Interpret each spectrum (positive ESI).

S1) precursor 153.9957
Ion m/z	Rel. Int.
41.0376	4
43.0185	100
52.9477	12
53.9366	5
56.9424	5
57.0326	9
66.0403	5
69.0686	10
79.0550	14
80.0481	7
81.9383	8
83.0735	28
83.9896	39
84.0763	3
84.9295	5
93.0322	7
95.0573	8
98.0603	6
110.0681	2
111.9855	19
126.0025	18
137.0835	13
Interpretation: Losses from the precursor: C2H2O to 111.9855.

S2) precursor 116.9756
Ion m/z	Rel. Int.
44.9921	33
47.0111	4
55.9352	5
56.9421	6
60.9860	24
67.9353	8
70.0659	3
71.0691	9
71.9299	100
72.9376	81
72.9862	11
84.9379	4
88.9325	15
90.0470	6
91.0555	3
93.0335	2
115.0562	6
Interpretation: Likely inorganic or metal-containing ion. Estimated probability 0.80.

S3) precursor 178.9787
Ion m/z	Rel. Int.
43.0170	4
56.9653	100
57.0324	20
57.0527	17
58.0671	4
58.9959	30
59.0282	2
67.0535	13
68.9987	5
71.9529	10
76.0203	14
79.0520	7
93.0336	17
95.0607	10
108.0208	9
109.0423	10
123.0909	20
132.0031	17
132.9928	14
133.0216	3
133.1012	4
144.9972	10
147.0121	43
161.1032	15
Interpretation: No annotation.

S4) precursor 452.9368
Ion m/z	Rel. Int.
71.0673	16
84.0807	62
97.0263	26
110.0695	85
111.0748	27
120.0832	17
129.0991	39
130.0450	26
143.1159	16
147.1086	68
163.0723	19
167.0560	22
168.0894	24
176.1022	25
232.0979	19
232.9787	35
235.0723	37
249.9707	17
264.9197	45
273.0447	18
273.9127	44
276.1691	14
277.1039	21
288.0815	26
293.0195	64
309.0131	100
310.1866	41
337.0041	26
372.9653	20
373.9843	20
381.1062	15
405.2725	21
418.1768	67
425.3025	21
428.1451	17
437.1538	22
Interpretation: By mass alone: 167.0560 C6H7N4O2+, 84.0807 C5H10N+.

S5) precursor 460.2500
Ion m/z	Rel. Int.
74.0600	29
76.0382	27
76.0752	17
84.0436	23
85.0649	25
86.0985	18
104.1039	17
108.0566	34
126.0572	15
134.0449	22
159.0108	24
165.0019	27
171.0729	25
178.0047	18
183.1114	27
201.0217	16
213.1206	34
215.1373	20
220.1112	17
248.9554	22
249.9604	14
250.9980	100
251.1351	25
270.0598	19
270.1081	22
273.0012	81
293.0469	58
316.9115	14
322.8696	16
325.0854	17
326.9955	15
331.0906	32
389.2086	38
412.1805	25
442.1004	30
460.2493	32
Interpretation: By mass alone: 85.0649 C5H9O+, 76.0752 C3H10NO+, 74.0600 C3H8NO+.

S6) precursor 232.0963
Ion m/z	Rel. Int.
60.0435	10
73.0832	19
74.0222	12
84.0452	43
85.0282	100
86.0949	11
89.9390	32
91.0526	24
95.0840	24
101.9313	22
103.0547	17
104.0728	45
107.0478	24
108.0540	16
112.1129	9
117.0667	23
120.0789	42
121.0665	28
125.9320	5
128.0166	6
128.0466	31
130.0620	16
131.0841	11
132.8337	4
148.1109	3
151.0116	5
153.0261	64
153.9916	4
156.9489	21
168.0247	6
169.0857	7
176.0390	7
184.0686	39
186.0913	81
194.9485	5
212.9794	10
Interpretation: Losses from the precursor: CH2O2 to 186.0913, C5H7NO3 to 103.0547. By mass alone: 85.0282 C4H5O2+.

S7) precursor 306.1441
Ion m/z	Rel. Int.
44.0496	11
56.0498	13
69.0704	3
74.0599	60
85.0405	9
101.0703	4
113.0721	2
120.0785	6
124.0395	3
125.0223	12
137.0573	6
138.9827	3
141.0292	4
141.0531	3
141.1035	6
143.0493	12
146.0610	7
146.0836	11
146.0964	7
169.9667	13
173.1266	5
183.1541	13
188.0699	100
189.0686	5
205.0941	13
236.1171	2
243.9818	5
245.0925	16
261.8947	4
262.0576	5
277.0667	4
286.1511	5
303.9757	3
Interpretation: By mass alone: 146.0964 C10H12N+, 74.0599 C3H8NO+, 56.0498 C3H6N+, 44.0496 C2H6N+.

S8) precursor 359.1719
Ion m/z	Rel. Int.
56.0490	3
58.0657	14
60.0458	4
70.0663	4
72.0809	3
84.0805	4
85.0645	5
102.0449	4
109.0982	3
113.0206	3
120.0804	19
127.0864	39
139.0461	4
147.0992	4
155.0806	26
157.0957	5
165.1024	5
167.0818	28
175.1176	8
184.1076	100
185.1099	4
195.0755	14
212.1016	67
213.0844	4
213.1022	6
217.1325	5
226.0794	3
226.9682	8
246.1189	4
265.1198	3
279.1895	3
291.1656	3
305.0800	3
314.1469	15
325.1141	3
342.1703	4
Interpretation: By mass alone: 127.0864 C6H11N2O+, 120.0804 C8H10N+.

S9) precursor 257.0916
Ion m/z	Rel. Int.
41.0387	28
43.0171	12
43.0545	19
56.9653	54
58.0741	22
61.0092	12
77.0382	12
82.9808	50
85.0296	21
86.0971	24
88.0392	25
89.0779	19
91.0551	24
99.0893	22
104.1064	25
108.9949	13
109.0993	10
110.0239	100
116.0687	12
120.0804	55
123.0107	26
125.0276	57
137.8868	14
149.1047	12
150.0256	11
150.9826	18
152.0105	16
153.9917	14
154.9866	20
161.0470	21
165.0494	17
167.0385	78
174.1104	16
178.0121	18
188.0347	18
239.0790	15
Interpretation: By mass alone: 120.0804 C8H10N+, 110.0239 C5H4NO2+, 104.1064 C5H14NO+, 88.0392 C3H6NO2+, 77.0382 C6H5+, 43.0545 C3H7+, 41.0387 C3H5+.

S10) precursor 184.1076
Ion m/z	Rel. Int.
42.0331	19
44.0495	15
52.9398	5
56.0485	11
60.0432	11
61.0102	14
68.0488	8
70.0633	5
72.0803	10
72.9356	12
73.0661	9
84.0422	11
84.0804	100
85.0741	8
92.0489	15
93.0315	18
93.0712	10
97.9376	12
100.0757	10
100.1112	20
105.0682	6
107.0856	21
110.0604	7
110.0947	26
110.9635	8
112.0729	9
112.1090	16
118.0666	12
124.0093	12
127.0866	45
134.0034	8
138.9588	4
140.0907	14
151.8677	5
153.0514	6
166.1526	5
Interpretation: By mass alone: 127.0866 C6H11N2O+, 110.0604 C6H8NO+, 107.0856 C8H11+, 100.0757 C5H10NO+, 92.0489 C6H6N+, 84.0804 C5H10N+, 72.0803 C4H10N+, 44.0495 C2H6N+.

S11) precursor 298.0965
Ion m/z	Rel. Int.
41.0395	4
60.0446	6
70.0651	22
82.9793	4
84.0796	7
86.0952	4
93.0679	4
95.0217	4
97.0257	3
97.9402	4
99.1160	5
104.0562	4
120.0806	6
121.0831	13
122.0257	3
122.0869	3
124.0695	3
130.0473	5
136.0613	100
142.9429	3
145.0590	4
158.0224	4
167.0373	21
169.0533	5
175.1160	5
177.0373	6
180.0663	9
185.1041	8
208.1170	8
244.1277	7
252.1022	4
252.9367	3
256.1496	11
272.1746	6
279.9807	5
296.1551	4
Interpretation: Likely 5'-methylthioadenosine, CSCC1OC(n2cnc3c(N)ncnc32)C(O)C1O (C11H15N5O3S, [M+H]+). A better scan would help confirm this. Estimated probability 0.72.
Chance of each structure for C11H15N5O3S [M+H]+: 72% 5'-methylthioadenosine, CSCC1OC(n2cnc3c(N)ncnc32)C(O)C1O | 28% not listed
Annotated peaks: 41.0395 C3H5+ | 60.0446 C2H6NO+ | 70.0651 C4H8N+ | 82.9793 H3O3S+ | 120.0806 C8H10N+ | 136.0613 C5H6N5+ protonated adenine | 169.0533 C6H9N4S+

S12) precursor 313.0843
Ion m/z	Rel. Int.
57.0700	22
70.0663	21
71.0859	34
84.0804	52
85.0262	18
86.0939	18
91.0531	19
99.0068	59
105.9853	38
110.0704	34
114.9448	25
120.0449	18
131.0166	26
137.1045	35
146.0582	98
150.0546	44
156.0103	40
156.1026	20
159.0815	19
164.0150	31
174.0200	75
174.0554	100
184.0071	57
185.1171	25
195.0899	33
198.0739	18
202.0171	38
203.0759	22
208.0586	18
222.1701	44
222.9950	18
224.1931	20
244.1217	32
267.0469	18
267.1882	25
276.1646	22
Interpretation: By mass alone: 84.0804 C5H10N+, 57.0700 C4H9+.

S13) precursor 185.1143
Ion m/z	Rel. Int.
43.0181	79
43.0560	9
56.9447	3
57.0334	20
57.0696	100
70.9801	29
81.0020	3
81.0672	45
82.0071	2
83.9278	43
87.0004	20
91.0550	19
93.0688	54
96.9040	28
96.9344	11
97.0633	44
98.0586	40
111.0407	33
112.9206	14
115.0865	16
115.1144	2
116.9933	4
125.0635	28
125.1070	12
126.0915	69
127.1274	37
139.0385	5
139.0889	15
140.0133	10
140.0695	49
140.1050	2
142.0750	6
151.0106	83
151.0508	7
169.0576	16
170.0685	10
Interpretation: By mass alone: 126.0915 C7H12NO+, 125.1070 C7H13N2+, 115.0865 C5H11N2O+, 57.0696 C4H9+.

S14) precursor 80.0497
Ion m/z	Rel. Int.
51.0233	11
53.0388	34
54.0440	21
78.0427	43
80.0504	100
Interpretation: The ion is C5H6N+.

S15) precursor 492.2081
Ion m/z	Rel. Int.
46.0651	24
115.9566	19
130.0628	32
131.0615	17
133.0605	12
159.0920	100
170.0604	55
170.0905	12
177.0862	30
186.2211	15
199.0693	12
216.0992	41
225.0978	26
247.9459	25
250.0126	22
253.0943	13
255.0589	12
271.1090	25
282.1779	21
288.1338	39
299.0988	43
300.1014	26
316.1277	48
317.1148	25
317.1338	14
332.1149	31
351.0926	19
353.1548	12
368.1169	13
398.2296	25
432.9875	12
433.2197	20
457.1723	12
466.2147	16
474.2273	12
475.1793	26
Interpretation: Tentative composition C22H30N5O8+. Estimated probability 0.58.
Annotated peaks: 46.0651 C2H8N+ | 133.0605 C4H9N2O3+ | 159.0920 C10H11N2+ | 170.0604 C11H8NO+ | 177.0862 C6H13N2O4+ | 225.0978 C9H13N4O3+ | 253.0943 C12H15NO5+• | 255.0589 C8H9N5O5+• | 288.1338 C15H18N3O3+ | 299.0988 C11H15N4O6+ | 300.1014 C20H14NO2+ | 317.1148 C19H15N3O2+• | 332.1149 C20H16N2O3+• | 351.0926 C14H15N4O7+ | 457.1723 C22H25N4O7+ loss of H2O + NH3

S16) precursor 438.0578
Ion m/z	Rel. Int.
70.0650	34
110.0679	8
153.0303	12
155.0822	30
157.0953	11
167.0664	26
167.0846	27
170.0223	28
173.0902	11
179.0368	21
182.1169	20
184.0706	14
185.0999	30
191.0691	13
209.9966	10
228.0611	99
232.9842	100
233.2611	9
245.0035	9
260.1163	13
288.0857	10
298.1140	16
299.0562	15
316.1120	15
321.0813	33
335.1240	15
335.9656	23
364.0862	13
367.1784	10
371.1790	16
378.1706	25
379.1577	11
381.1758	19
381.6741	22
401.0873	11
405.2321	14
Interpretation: By mass alone: 70.0650 C4H8N+.

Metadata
Sample origin: Homo sapiens
Acquired on: 6545 Q-TOF LC/MS
Dataset: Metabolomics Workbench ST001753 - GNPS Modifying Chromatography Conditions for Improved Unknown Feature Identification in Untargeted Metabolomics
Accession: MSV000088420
